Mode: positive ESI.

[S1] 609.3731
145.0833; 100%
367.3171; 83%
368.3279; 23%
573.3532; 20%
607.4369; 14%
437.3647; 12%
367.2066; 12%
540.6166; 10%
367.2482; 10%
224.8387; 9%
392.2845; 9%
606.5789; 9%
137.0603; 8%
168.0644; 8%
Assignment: Losses from the precursor: 2 H2O to 573.3532. No confident formula. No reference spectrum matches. Observed at 663 s.

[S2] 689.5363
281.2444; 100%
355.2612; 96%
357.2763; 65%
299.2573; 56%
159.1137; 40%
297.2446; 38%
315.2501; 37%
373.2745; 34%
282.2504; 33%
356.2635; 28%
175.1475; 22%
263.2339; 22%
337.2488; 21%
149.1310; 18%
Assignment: By mass alone: 149.1310 C11H17+. No confident formula. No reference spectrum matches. Observed at 645 s.

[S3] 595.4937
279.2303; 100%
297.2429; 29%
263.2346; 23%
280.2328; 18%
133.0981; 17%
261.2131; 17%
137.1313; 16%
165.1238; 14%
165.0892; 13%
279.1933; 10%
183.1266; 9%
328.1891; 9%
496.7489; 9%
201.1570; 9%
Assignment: Ion formula probably C36H67O6+. Observed at 643 s.
Peak assignments: m/z 137.1313 C10H17+; m/z 165.0892 C10H13O2+; m/z 263.2346 C18H31O+; m/z 279.1933 C17H27O3+; m/z 279.2303 C18H31O2+

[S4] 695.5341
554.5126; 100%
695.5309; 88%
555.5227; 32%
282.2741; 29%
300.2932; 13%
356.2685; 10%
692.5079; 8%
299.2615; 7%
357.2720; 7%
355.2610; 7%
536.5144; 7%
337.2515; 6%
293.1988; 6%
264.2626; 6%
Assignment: Tentatively the lipid PE 31:0 (C36H72NO8P, [M+NH4]+). A better scan would help confirm this. Confidence 0.57. Observed at 677 s.
Peak assignments: m/z 337.2515 C24H33O+; m/z 355.2610 C24H35O2+; m/z 357.2720 C19H37N2O4+; m/z 554.5126 C34H68NO4+; m/z 695.5309 C36H76N2O8P+ (precursor)

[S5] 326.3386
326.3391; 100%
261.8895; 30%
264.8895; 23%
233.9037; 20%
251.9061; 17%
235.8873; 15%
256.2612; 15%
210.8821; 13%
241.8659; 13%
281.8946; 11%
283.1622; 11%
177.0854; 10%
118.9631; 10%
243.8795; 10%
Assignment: Ion formula probably C21H44NO+. A better scan would help confirm this. Some main peaks are unassigned, so the spectrum may be mixed. Observed at 677 s.

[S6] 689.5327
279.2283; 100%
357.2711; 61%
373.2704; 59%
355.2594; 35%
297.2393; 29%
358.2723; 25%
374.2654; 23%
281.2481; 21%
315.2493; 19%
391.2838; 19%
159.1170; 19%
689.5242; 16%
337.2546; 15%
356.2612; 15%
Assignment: The ion is C42H73O7+. A better scan would help confirm this. Confidence 0.91. Observed at 655 s.
Peak assignments: m/z 279.2283 C18H31O2+; m/z 297.2393 C18H33O3+; m/z 315.2493 C18H35O4+; m/z 337.2546 C17H37O6+; m/z 355.2594 C24H35O2+; m/z 373.2704 C24H37O3+; m/z 689.5242 C42H73O7+ (precursor)

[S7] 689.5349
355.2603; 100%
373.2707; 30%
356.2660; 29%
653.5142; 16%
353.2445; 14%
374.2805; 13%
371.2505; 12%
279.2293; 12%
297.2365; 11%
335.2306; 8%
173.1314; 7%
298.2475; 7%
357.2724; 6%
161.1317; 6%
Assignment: Ion formula probably C42H73O7+. A better scan would help confirm this. Confidence 0.83. Observed at 661 s.
Peak assignments: m/z 161.1317 C12H17+; m/z 173.1314 C13H17+; m/z 279.2293 C18H31O2+; m/z 353.2445 C24H33O2+; m/z 355.2603 C24H35O2+; m/z 373.2707 C24H37O3+; m/z 374.2805 C24H38O3+•

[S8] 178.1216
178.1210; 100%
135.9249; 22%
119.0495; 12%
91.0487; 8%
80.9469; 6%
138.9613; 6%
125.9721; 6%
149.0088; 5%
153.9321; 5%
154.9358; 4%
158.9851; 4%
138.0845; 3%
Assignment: Ion formula probably C11H16NO+. Observed at 668 s.

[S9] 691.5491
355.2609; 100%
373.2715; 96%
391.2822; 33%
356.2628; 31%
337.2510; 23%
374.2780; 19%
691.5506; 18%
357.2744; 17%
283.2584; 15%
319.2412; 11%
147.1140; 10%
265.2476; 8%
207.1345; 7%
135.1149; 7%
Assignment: Ion formula probably C42H75O7+. A better scan would help confirm this. Confidence 0.72. Observed at 684 s.
Peak assignments: m/z 135.1149 C10H15+; m/z 319.2412 C24H31+; m/z 337.2510 C24H33O+; m/z 355.2609 C24H35O2+; m/z 357.2744 C24H37O2+; m/z 373.2715 C24H37O3+; m/z 374.2780 C24H38O3+•; m/z 391.2822 C24H39O4+; m/z 691.5506 C42H75O7+ (precursor)

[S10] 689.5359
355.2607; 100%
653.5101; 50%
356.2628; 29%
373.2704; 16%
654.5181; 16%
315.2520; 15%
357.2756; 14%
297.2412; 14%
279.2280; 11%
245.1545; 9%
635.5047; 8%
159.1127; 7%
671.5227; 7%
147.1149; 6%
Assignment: Ion C42H73O7+, likely [M+H]+ of C42H72O7; structure open. Likely class: Steroids and steroid derivatives. Confidence 0.77. Observed at 658 s.
Ranked candidates for C42H72O7 [M+H]+: CCCCCCC(O)CC=CCCCCCCCC(=O)OC1CCC2(C)C(C1)CC(O)C1C2CC(O)C2(C)C(C(C)CCC(=O)O)CCC12 (in silico), p=0.11; none of these, p=0.89
Peak assignments: m/z 147.1149 C11H15+; m/z 279.2280 C18H31O2+; m/z 297.2412 C18H33O3+; m/z 315.2520 C18H35O4+; m/z 355.2607 C24H35O2+; m/z 357.2756 C24H37O2+; m/z 373.2704 C24H37O3+; m/z 653.5101 C42H69O5+ (2 H2O lost); m/z 654.5181 C42H70O5+•; m/z 671.5227 C42H71O6+ (H2O lost)

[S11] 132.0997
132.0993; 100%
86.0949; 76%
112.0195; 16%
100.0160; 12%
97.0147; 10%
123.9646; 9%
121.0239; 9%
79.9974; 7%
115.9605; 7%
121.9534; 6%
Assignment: Losses from the precursor: CH2O2 to 86.0949. By mass alone: 86.0949 C5H12N+. No confident formula. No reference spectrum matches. Observed at 669 s.

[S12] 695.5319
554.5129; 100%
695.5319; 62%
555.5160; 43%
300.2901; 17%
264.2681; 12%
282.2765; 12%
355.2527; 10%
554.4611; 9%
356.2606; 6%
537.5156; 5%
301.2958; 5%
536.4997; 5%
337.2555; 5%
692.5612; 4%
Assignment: Tentatively the lipid PE 31:0 (C36H72NO8P, [M+NH4]+). A better scan would help confirm this. Confidence 0.54. Observed at 675 s.
Peak assignments: m/z 264.2681 C18H34N+; m/z 282.2765 C18H36NO+; m/z 536.4997 C34H66NO3+; m/z 537.5156 C35H69O3+; m/z 695.5319 C36H76N2O8P+ (precursor)

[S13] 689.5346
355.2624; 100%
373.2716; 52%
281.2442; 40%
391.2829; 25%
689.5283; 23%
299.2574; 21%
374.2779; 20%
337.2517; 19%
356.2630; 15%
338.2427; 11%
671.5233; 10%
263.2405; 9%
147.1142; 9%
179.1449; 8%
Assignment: Ion formula probably C42H73O7+. A better scan would help confirm this. Confidence 0.82. Observed at 652 s.
Peak assignments: m/z 281.2442 C18H33O2+; m/z 299.2574 C18H35O3+; m/z 337.2517 C24H33O+; m/z 338.2427 C20H34O4+•; m/z 355.2624 C24H35O2+; m/z 373.2716 C24H37O3+; m/z 391.2829 C24H39O4+; m/z 671.5233 C42H71O6+ (H2O lost); m/z 689.5283 C42H73O7+ (precursor)

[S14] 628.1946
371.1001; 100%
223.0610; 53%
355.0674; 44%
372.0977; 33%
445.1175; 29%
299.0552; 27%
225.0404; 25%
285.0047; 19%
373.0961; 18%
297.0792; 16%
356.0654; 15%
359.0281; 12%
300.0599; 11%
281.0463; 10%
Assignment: Likely siloxane background ion. Confidence 0.95. Observed at 684 s.

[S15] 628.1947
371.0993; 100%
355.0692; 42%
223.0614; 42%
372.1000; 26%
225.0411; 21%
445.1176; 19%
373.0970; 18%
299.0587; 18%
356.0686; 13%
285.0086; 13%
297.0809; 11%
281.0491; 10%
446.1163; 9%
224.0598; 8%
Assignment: Likely siloxane background ion. Confidence 0.95. Observed at 682 s.

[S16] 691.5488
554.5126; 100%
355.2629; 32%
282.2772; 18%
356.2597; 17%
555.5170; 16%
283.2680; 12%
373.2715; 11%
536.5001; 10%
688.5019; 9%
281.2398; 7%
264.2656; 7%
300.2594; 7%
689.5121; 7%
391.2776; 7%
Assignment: Ion formula probably C42H75O7+. A better scan would help confirm this. Observed at 677 s.

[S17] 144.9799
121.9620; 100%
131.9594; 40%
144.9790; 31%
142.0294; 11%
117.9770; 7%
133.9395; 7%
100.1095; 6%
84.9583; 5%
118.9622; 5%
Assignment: Likely inorganic or metal-containing ion. Confidence 0.80. Observed at 641 s.

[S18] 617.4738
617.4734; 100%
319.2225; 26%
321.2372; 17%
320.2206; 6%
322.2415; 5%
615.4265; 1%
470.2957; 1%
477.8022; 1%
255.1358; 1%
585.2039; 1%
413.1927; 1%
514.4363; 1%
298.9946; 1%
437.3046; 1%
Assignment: Ion C36H66NaO6+, likely [M+Na]+ of C36H66O6; structure open. Confidence 0.74. Observed at 642 s.
Peak assignments: m/z 255.1358 C17H19O2+; m/z 321.2372 C18H34NaO3+; m/z 617.4734 C36H66NaO6+ (precursor)

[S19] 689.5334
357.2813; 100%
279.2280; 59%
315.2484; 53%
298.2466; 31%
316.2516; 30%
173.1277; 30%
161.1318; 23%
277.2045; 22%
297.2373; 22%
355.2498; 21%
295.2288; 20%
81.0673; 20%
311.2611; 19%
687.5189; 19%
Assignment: By mass alone: 161.1318 C12H17+. No confident formula. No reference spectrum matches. Observed at 642 s.

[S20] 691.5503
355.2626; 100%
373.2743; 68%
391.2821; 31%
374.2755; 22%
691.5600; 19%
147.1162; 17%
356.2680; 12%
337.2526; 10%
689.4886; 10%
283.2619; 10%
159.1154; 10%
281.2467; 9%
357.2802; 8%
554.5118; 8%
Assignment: Ion formula probably C42H75O7+. A better scan would help confirm this. Confidence 0.70. Observed at 683 s.
Peak assignments: m/z 147.1162 C11H15+; m/z 159.1154 C12H15+; m/z 281.2467 C18H33O2+; m/z 283.2619 C18H35O2+; m/z 355.2626 C24H35O2+; m/z 391.2821 C24H39O4+

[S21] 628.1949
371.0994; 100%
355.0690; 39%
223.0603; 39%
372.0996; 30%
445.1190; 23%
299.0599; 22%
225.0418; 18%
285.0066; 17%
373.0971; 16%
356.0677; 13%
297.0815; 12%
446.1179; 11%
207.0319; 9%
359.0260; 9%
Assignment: Likely siloxane background ion. Confidence 0.95. Observed at 683 s.

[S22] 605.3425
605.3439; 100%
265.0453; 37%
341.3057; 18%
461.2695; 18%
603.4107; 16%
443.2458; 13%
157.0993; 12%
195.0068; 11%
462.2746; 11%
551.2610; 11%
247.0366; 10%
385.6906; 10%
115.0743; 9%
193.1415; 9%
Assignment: By mass alone: 157.0993 C12H13+. No confident formula. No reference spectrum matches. Observed at 644 s.

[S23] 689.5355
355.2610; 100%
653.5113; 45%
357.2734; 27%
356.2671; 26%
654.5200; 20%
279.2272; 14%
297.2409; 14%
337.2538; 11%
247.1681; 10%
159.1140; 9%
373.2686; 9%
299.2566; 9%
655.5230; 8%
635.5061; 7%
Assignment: Ion C42H73O7+, likely [M+H]+ of C42H72O7; structure open. Likely class: Steroids and steroid derivatives. Confidence 0.77. Observed at 659 s.
Ranked candidates for C42H72O7 [M+H]+: CCCCCCC(O)CC=CCCCCCCCC(=O)OC1CCC2(C)C(C1)CC(O)C1C2CC(O)C2(C)C(C(C)CCC(=O)O)CCC12 (in silico), p=0.11; none of these, p=0.89
Peak assignments: m/z 247.1681 C16H23O2+; m/z 297.2409 C18H33O3+; m/z 299.2566 C18H35O3+; m/z 337.2538 C17H37O6+; m/z 355.2610 C24H35O2+; m/z 357.2734 C24H37O2+; m/z 373.2686 C24H37O3+; m/z 653.5113 C42H69O5+ (2 H2O lost); m/z 654.5200 C42H70O5+•

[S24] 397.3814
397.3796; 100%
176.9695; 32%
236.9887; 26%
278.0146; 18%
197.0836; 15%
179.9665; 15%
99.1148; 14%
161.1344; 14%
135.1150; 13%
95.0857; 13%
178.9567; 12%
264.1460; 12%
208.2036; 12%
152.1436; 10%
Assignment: The ion is C29H49+. A better scan would help confirm this. Observed at 682 s.

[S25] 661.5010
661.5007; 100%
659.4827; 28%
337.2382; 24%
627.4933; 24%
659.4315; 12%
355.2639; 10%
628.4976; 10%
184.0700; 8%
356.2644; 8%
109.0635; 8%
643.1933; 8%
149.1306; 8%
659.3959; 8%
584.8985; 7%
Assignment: By mass alone: 149.1306 C11H17+. No confident formula. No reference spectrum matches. Observed at 645 s.

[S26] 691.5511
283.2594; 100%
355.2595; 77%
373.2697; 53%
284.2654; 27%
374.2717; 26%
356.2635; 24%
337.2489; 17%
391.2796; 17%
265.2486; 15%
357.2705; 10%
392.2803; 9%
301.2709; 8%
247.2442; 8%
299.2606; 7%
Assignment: No confident formula. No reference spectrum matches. Observed at 670 s.

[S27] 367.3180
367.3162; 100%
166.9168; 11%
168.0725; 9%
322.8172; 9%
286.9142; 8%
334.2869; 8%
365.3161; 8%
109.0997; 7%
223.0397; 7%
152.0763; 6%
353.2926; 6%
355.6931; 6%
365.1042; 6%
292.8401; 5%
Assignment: Ion formula probably C21H44NaO3+. A better scan would help confirm this. Observed at 674 s.

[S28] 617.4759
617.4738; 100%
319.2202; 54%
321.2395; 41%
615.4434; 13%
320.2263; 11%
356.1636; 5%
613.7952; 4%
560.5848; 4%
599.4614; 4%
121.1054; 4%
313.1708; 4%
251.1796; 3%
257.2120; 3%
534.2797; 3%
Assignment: Ion C36H66NaO6+, likely [M+Na]+ of C36H66O6; structure open. A better scan would help confirm this. Confidence 0.72. Observed at 643 s.
Peak assignments: m/z 319.2202 C18H32NaO3+; m/z 599.4614 C36H64NaO5+ (H2O lost); m/z 617.4738 C36H66NaO6+ (precursor)

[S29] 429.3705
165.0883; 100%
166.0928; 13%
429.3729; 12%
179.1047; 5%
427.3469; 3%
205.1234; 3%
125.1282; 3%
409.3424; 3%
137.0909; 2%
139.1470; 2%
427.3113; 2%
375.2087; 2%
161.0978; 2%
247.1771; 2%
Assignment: The ion is C29H49O2+. A better scan would help confirm this. Some main peaks are unassigned, so the spectrum may be mixed. Observed at 669 s.

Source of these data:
Sample origin: Mus musculus
MS platform: maXis
Study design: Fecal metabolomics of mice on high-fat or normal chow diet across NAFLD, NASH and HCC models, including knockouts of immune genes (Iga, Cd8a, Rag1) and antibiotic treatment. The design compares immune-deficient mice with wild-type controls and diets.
Run details: method: reverse phase C18, ESI positive, maXis Impact HD; genotype: wild type; time: 11 months; strain: C57Bl/6; health: NASH,lean, adenomas; extract: ethanol-water (9:1); treatment: normal chow diet; material: feces; antibiotics: none
Study: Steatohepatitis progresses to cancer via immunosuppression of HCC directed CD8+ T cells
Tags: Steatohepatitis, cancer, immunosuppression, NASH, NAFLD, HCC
